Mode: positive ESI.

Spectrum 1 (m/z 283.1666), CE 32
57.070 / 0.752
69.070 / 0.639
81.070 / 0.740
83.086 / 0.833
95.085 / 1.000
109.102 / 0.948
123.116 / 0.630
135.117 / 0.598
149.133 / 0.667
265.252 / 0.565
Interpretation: Tentative composition C17H24NaO2+. This ion alone may not settle the call. Confidence 0.90. The spectrum may be mixed. Eluted at 15.1 min.

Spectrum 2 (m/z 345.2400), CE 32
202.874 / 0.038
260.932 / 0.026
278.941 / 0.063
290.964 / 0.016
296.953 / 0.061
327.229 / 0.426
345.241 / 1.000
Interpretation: Neutral losses: H2O to 327.229. Ranked ion formulas (unconfirmed): C20H34NaO3+ (score 0.20, explains 33%). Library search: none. Eluted at 15.2 min.

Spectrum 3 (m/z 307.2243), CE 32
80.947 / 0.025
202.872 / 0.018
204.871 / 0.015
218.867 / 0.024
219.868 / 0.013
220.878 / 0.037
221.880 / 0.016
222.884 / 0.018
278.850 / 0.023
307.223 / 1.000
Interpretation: Tentative composition C17H32NaO3+. This ion alone may not settle the call. Eluted at 15.1 min.

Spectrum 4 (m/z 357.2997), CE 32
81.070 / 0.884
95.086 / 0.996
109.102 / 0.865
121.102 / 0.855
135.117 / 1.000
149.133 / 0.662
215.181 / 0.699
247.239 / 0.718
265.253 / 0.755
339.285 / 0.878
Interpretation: Ion formula C21H41O4+; adduct and structure open. Confidence 1.00. The spectrum may be mixed. Eluted at 15.1 min.

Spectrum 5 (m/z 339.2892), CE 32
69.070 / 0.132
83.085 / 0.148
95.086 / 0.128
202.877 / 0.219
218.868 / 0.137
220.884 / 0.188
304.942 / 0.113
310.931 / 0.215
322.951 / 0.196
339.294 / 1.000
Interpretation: By mass alone: 95.086 C7H11+, 83.085 C6H11+, 69.070 C5H9+. No formula scored well. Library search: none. The spectrum may be mixed. Eluted at 15.0 min.

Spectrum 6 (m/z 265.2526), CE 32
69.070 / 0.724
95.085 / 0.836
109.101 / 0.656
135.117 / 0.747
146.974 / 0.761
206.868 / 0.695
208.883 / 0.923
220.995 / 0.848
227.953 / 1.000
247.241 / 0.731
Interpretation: Neutral losses: H2O to 247.241. Ion formula C18H33O+; adduct and structure open. A better scan would help confirm this. The spectrum may be mixed. Eluted at 15.1 min.

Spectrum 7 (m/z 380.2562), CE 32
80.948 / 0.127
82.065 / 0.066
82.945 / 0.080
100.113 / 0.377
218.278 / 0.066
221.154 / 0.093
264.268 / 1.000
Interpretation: Assigned ions: 100.113 C6H14N+, 82.065 C5H8N+. Likely the lipid SPBP 18:1;O2 (C18H38NO5P, [M+H]+). Eluted at 15.1 min.

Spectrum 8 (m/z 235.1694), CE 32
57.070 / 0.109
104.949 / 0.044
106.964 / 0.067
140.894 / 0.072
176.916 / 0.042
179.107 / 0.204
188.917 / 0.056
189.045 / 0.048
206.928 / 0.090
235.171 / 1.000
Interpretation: Neutral losses: C4H8 to 179.107. Ion formula C15H23O2+; adduct and structure open. The spectrum may be mixed. Eluted at 15.1 min.

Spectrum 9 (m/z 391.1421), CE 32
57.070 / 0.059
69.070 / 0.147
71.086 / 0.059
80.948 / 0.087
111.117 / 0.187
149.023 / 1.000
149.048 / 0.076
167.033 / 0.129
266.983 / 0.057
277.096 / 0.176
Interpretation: Ranked ion formulas (unconfirmed): C19H24N2O5P+ (score 0.69, explains 69%). If right, neutral C19H23N2O5P, [M+H]+. Assuming C19H24N2O5P+: assigned ions: 277.096 C10H18N2O5P+, 111.117 C8H15+, 71.086 C5H11+, 69.070 C5H9+, 57.070 C4H9+. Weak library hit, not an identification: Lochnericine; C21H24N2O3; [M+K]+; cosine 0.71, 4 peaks. The spectrum may be mixed. Eluted at 15.1 min.

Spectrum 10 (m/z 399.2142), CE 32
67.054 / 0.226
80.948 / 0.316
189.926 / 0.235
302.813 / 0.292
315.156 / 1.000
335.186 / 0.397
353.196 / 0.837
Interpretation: Tentative composition C22H32NaO5+. A better scan would help confirm this. Eluted at 15.2 min.

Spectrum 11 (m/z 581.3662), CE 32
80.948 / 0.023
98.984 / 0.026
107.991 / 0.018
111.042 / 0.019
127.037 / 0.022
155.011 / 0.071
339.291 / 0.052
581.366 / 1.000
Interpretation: Tentative composition C30H54NaO9+. A better scan would help confirm this. Confidence 0.72. Eluted at 15.1 min.
Chance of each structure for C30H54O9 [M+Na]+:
  Anapoe-X-114, CC(C)(C)CC(C)(C)c1ccc(OCCOCCOCCOCCOCCOCCOCCOCCO)cc1 (29%)
  CCCCCCCCc1ccc(OCCOCCOCCOCCOCCOCCOCCOCCO)cc1 (6%)
  none of these (65%)

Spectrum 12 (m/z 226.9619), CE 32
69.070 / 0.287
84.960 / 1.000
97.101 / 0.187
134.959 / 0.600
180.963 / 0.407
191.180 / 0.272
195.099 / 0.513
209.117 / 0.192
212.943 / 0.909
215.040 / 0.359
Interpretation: No formula scored well. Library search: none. The spectrum may be mixed. Eluted at 15.0 min.

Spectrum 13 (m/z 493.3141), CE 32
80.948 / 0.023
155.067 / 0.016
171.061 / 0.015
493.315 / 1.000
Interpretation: Ion formula C26H46NaO7+; adduct and structure open. A better scan would help confirm this. Eluted at 15.1 min.

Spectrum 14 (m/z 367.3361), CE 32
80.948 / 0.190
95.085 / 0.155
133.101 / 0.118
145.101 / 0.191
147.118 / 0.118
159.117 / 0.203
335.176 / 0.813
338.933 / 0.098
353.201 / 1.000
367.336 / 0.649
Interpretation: Ion formula C27H43+; adduct and structure open. A better scan would help confirm this. The spectrum may be mixed. Eluted at 15.2 min.

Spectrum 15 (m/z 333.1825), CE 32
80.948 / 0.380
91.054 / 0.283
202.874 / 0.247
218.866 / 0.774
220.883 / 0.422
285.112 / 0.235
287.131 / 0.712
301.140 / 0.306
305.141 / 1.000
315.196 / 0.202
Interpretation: Tentative composition C18H30KO3+. This ion alone may not settle the call. Some main peaks are unassigned, so the spectrum may be mixed. Eluted at 15.1 min.

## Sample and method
Instrument: Thermo Q Exactive HF-X Orbitrap
Run type: pooled QC
Run details: material: Seminal plasma; chromatography: Reversed phase; Acquity UPLC HSS T3 C18 (100 x 2.1mm, 1.8um)
Study: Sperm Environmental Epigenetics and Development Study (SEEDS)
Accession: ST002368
